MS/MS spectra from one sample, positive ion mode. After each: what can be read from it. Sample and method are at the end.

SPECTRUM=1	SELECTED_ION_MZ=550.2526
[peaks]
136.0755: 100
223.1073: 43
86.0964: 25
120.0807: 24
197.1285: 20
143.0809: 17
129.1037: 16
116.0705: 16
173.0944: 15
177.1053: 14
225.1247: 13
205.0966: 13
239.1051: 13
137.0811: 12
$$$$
Ion C25H36N5O9+, likely [M+H]+ of C25H35N5O9; structure open. Likely class: Polypeptides. A better scan would help confirm this. Retention time: 214 s.
Ranked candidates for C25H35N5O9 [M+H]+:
- CC(C)CC(NC(=O)C1CCC(=O)N1)C(=O)NC(CO)C(=O)NC(Cc1ccc(O)cc1)C(=O)NCC(=O)O (in silico), p=11%
- CCC(C)C(NC(=O)C1CCC(=O)N1)C(=O)NC(CO)C(=O)NC(Cc1ccc(O)cc1)C(=O)NCC(=O)O (in silico), p=4%
- something else, p=85%
Peaks:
- 86.0964 = C5H12N+
- 116.0705 = C5H10NO2+
- 120.0807 = C8H10N+
- 136.0755 = C8H10NO+
- 143.0809 = C6H11N2O2+
- 173.0944 = C10H11N3+•
- 197.1285 = C10H17N2O2+
- 205.0966 = C11H13N2O2+
- 223.1073 = C11H15N2O3+
- 239.1051 = C14H13N3O+•

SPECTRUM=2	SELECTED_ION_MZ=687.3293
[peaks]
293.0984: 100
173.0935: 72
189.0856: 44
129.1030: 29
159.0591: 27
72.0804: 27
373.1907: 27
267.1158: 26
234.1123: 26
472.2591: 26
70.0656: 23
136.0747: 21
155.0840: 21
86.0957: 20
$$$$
Fragments with one fitting formula: 72.0804 C4H10N+, 70.0656 C4H8N+. Commonly read as 70.0656 (proline immonium), though other structures fit. Retention time: 223 s.

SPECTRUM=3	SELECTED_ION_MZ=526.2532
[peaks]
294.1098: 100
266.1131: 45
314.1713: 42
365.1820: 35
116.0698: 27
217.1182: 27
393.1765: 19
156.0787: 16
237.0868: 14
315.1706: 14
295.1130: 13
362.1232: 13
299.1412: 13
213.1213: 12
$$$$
Unknown. Retention time: 202 s.

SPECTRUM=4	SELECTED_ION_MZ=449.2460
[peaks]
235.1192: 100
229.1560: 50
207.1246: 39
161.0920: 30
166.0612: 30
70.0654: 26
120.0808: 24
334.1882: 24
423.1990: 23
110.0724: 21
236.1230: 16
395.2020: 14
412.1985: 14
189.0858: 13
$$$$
Probably not a sample metabolite as such: magnesium adduct ion, MgC17H37N4O8+. Retention time: 244 s.

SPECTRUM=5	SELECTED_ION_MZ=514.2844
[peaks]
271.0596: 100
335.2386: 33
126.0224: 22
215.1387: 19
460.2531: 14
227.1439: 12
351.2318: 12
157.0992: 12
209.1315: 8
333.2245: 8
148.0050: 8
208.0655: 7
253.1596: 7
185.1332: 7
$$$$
Ion C26H44NO7S+, likely [M+H]+ of C26H43NO7S; structure open. Retention time: 245 s.
Ranked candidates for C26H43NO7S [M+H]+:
- 7-oxo-taurodeoxycholate, CC(CCC(=O)NCCS(=O)(=O)O)C1CCC2C3C(=O)CC4CC(O)CCC4(C)C3CC(O)C12C, p=38%
- something else, p=62%
Peaks:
- 126.0224 = C2H8NO3S+
- 185.1332 = C14H17+
- 209.1315 = C16H17+
- 227.1439 = C16H19O+
- 253.1596 = C18H21O+
- 271.0596 = C15H11O5+
- 333.2245 = C21H33OS+
- 351.2318 = C24H31O2+
- 460.2531 = C26H38NO4S+

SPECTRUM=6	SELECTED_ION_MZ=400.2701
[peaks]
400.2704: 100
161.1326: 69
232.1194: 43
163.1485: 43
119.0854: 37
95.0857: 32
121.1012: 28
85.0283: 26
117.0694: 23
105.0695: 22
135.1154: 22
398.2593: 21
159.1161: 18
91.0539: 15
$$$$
A weak lead: CAR 14:2;O2, C21H37NO6, [M+H]+. Retention time: 263 s.
Peaks:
- 85.0283 = C4H5O2+
- 91.0539 = C7H7+
- 95.0857 = C7H11+
- 105.0695 = C8H9+
- 117.0694 = C9H9+
- 119.0854 = C9H11+
- 121.1012 = C9H13+
- 159.1161 = C12H15+
- 161.1326 = C12H17+
- 163.1485 = C12H19+
- 400.2704 = C21H38NO6+ precursor

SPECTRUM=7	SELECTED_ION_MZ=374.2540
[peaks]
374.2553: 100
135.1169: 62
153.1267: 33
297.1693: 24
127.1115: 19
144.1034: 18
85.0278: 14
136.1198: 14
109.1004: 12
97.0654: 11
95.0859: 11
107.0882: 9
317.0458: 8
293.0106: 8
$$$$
Ion formula probably C19H36NO6+. Retention time: 260 s.
Peaks:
- 85.0278 = C4H5O2+
- 95.0859 = C7H11+
- 97.0654 = C6H9O+
- 109.1004 = C8H13+
- 127.1115 = C8H15O+
- 135.1169 = C10H15+
- 153.1267 = C10H17O+
- 297.1693 = C16H25O5+
- 374.2553 = C19H36NO6+ precursor

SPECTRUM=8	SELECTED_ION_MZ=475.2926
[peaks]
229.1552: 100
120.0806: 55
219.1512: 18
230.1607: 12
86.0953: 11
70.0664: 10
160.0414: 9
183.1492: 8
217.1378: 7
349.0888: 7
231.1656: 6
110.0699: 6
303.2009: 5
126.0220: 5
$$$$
Ion C25H39N4O5+, likely [M+H]+ of C25H38N4O5; structure open. A better scan would help confirm this. Retention time: 247 s.
Ranked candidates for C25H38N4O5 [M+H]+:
- CCC(C)C(NC(=O)C1CCCN1C(=O)C(N)Cc1ccccc1)C(=O)NC(C(=O)O)C(C)C, p=6%
- CCC(C)C(NC(=O)C1CCCN1C(=O)C(Cc1ccccc1)NC(=O)C(N)C(C)C)C(=O)O (in silico), p=4%
- CCC(C)C(NC(=O)C1CCCN1C(=O)C(NC(=O)C(N)Cc1ccccc1)C(C)C)C(=O)O (in silico), p=3%
- something else, p=87%
Peaks:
- 120.0806 = C8H10N+
- 183.1492 = C10H19N2O+
- 229.1552 = C11H21N2O3+

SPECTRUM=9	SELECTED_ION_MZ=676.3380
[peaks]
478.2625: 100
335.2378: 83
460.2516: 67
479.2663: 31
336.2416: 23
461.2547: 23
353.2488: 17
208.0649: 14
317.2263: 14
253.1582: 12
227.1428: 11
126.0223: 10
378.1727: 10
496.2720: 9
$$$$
Ion C32H54NO12S+, likely [M+H]+ of C32H53NO12S; structure open. Likely class: Steroids and steroid derivatives. Retention time: 272 s.
Peaks:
- 126.0223 = C2H8NO3S+
- 227.1428 = C16H19O+
- 253.1582 = C18H21O+
- 317.2263 = C24H29+
- 335.2378 = C24H31O+
- 353.2488 = C24H33O2+
- 378.1727 = C20H28NO4S+
- 478.2625 = C26H40NO5S+
- 496.2720 = C26H42NO6S+

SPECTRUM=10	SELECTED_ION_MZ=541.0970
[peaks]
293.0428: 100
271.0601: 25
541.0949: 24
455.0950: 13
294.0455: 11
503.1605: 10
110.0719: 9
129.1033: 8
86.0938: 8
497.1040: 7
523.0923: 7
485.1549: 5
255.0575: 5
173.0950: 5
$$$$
Likely Malonylgenistin, O=C(O)CC(=O)OCC1OC(Oc2cc(O)c3c(=O)c(-c4ccc(O)cc4)coc3c2)C(O)C(O)C1O or a close isomer (C24H22O13, [M+Na]+). Retention time: 249 s.
Ranked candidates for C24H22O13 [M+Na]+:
- Malonylgenistin, O=C(O)CC(=O)OCC1OC(Oc2cc(O)c3c(=O)c(-c4ccc(O)cc4)coc3c2)C(O)C(O)C1O, p=22%
- O=C(O)CC(=O)OCC1OC(Oc2cc(O)c3c(=O)cc(-c4ccc(O)cc4)oc3c2)C(O)C(O)C1O, p=16%
- something else, p=62%
Peaks:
- 271.0601 = C15H11O5+
- 293.0428 = C15H10NaO5+
- 455.0950 = C21H20NaO10+
- 497.1040 = C23H22NaO11+
- 541.0949 = C24H22NaO13+ precursor

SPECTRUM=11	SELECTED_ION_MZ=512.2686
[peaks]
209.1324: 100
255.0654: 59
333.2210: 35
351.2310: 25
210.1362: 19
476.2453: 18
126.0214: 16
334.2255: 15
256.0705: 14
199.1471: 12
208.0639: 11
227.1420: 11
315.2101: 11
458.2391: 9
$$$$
Ion C26H42NO7S+, likely [M+H]+ of C26H41NO7S; structure open. Retention time: 259 s.
Ranked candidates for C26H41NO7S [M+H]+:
- CC(CCC(=O)NCCS(=O)(=O)O)C1CCC2C3C(O)CC4=CC(=O)CCC4(C)C3CC(O)C12C (in silico), p=11%
- something else, p=89%
Peaks:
- 126.0214 = C2H8NO3S+
- 208.0639 = C7H14NO4S+
- 209.1324 = C16H17+
- 255.0654 = C15H11O4+
- 315.2101 = C24H27+
- 333.2210 = C24H29O+
- 351.2310 = C24H31O2+
- 476.2453 = C26H38NO5S+

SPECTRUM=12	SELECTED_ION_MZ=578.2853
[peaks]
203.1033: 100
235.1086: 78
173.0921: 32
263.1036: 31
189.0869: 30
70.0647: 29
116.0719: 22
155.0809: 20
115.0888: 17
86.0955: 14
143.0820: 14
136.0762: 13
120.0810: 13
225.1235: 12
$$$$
Ion C27H40N5O9+, likely [M+H]+ of C27H39N5O9; structure open. Likely class: Polypeptides. Retention time: 224 s.
Peaks:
- 70.0647 = C4H8N+
- 86.0955 = C5H12N+
- 120.0810 = C8H10N+
- 136.0762 = C8H10NO+
- 143.0820 = C6H11N2O2+
- 155.0809 = C7H11N2O2+
- 173.0921 = C7H13N2O3+
- 189.0869 = C7H13N2O4+
- 203.1033 = C8H15N2O4+
- 225.1235 = C11H17N2O3+
- 235.1086 = C12H15N2O3+
- 263.1036 = C13H15N2O4+

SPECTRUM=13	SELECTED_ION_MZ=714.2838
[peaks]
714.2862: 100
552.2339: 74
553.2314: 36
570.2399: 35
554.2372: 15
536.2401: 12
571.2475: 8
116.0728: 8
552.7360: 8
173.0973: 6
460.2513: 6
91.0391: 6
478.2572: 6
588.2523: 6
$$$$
Fragments with one fitting formula: 91.0391 C3H7O3+. Retention time: 273 s.

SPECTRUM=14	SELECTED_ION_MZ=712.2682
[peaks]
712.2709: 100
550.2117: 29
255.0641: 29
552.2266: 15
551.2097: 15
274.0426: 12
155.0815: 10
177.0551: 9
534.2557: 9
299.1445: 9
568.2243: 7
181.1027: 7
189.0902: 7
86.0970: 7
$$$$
Fragments with one fitting formula: 155.0815 C7H11N2O2+, 86.0970 C5H12N+. Commonly read as 86.0970 (leucine or isoleucine immonium), though other structures fit. Retention time: 259 s.

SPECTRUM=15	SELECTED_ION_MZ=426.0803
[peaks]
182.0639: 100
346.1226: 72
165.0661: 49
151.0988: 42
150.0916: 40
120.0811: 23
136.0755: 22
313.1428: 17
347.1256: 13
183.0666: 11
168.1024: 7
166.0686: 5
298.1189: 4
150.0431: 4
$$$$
Ion C17H20N3O6S2+, likely [M+H]+ of C17H19N3O6S2; structure open. Retention time: 214 s.
Peaks:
- 120.0811 = C8H10N+
- 136.0755 = C8H10NO+
- 150.0916 = C9H12NO+
- 151.0988 = C9H13NO+•
- 165.0661 = C8H9N2O2+
- 168.1024 = C9H14NO2+
- 182.0639 = C9H12NOS+
- 298.1189 = C16H16N3O3+
- 313.1428 = C17H19N3O3+•
- 346.1226 = C17H20N3O3S+

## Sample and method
Organism: Acinonyx jubatus
Instrument: maXis
Study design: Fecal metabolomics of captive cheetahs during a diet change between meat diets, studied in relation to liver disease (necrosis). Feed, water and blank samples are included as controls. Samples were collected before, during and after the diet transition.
Health: healthy
Treatment: original diet (Special Beef)
Material: feces
Method: C18 positive ESI maXis
Study: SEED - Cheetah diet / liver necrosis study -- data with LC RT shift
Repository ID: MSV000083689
